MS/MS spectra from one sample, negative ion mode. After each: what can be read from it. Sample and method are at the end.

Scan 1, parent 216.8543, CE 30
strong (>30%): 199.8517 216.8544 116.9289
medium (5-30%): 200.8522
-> Reads as inorganic or metal-containing ion. (p = 0.80). RT 4.9 min.

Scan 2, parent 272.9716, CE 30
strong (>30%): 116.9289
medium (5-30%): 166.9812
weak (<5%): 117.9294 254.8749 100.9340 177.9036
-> Reads as inorganic or metal-containing ion. (p = 0.80) The spectrum may be mixed. RT 4.9 min.

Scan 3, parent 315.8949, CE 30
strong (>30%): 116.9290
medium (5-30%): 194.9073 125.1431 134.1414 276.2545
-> Reads as inorganic or metal-containing ion. (p = 0.65). RT 5.0 min.

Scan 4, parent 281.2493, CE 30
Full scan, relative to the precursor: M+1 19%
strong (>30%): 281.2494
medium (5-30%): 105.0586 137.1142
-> Ion formula C18H33O2-; adduct and structure open. This scan alone may not settle the call. RT 5.0 min.

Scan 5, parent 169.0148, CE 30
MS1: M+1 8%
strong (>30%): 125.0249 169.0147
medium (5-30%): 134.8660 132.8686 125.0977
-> [M-H]- of C7H6O5; best candidate, uncertain: Gallic acid, O=C(O)c1cc(O)c(O)c(O)c1. (p = 0.52). RT 5.0 min.
Peak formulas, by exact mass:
  169.0147 = C7H5O5- precursor
  125.0249 = C6H5O3-
Possible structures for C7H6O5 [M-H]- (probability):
  Gallic acid, O=C(O)c1cc(O)c(O)c(O)c1 (0.52)
  Phloroglucinol carboxylic acid, O=C(O)c1c(O)cc(O)cc1O (0.08)
  not listed (0.40)

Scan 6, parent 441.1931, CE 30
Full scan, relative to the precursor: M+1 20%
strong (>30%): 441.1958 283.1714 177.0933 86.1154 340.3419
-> Best ion formula, uncertain: C25H29O7-. (p = 0.52). RT 4.9 min.
Peak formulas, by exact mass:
  441.1958 = C25H29O7- precursor
  283.1714 = C19H23O2-
  177.0933 = C11H13O2-

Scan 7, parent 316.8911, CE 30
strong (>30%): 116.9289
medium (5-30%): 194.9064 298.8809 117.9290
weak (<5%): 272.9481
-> Reads as inorganic or metal-containing ion. (p = 0.80). RT 5.0 min.

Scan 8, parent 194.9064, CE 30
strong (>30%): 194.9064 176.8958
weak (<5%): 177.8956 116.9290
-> Reads as inorganic or metal-containing ion. (p = 0.80). RT 5.0 min.

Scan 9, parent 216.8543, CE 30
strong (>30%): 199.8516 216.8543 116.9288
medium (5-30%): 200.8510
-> Reads as inorganic or metal-containing ion. (p = 0.80). RT 5.0 min.

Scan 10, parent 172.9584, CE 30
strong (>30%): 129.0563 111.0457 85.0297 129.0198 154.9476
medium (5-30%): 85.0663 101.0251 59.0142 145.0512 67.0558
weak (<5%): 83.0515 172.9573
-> Mass differences fit H2O to 154.9476. The spectrum may be mixed. RT 5.0 min.

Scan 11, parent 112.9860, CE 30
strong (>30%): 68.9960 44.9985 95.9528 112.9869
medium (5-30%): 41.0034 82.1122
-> [M-H]- of C2HF3O2; best candidate, uncertain: Trifluoroacetic acid, O=C(O)C(F)(F)F. The spectrum may be mixed. RT 5.0 min.

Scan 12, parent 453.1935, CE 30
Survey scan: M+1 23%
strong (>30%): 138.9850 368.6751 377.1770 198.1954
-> [M+HCOO]- of C22H29FO6; best candidate, uncertain: 6-beta-hydroxydexamethasone, CC1CC2C3CC(O)C4=CC(=O)C=CC4(C)C3(F)C(O)CC2(C)C1(O)C(=O)CO. (p = 0.56). RT 5.0 min.
Peak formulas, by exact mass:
  377.1770 = C21H26FO5-

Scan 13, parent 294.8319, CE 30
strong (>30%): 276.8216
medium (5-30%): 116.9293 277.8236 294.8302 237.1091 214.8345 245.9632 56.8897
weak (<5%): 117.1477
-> Reads as inorganic or metal-containing ion. (p = 0.80). RT 5.0 min.

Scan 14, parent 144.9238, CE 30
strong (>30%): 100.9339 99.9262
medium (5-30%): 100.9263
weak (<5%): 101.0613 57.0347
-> Reads as inorganic or metal-containing ion. (p = 0.80). RT 5.0 min.

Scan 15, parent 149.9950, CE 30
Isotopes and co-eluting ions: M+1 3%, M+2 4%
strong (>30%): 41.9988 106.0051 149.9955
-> Likely formula C5HN3O3 ([M-H]-, ion C5N3O3-). RT 4.9 min.

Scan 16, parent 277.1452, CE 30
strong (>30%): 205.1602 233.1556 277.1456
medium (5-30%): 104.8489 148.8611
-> Likely formula C16H22O4 ([M-H]-, ion C16H21O4-). (p = 0.80) The spectrum may be mixed. RT 4.9 min.
Peak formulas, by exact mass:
  277.1456 = C16H21O4- precursor
  233.1556 = C15H21O2-
  205.1602 = C14H21O-
Possible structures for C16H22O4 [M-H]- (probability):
  2-(3,5-dibutyl-4-hydroxyphenyl)-2-oxoacetic acid, CCCCc1cc(C(=O)C(=O)O)cc(CCCC)c1O (0.15)
  2-[3,5-di(butan-2-yl)-4-hydroxyphenyl]-2-oxoacetic acid, CCC(C)c1cc(C(=O)C(=O)O)cc(C(C)CC)c1O (0.04)
  not listed (0.81)

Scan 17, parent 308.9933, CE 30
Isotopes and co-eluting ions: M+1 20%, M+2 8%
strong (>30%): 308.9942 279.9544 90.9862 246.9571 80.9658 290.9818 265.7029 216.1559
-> Reads as inorganic or metal-containing ion. This scan alone may not settle the call. (p = 0.78). RT 4.9 min.

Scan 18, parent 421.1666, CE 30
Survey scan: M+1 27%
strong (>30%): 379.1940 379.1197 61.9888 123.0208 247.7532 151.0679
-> Best ion formula, uncertain: C25H25O6-. Some main peaks are unassigned, so the spectrum may be mixed. RT 5.0 min.

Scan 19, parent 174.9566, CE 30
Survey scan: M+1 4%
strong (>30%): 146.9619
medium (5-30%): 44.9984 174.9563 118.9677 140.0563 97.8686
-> Reads as inorganic or metal-containing ion. This scan alone may not settle the call. (p = 0.78). RT 5.0 min.

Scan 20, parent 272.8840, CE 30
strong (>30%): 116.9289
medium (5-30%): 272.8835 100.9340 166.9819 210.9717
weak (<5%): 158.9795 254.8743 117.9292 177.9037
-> Reads as inorganic or metal-containing ion. (p = 0.80). RT 5.0 min.

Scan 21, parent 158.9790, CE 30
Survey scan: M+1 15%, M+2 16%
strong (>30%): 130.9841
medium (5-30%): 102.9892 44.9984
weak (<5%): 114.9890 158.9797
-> Reads as magnesium adduct ion (MgC3H3O6-). (p = 0.86). RT 5.0 min.

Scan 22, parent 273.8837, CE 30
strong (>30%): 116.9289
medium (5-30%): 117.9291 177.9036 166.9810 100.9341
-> Reads as inorganic or metal-containing ion. (p = 0.80) The spectrum may be mixed. RT 5.0 min.

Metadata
Acquired on: Thermo Orbitrap Exploris 120
Treatment: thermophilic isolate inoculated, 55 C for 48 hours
Group: thermophile
Method: negative ion mode
Strain: isolate FR1
Material: sterilized milk culture
Sample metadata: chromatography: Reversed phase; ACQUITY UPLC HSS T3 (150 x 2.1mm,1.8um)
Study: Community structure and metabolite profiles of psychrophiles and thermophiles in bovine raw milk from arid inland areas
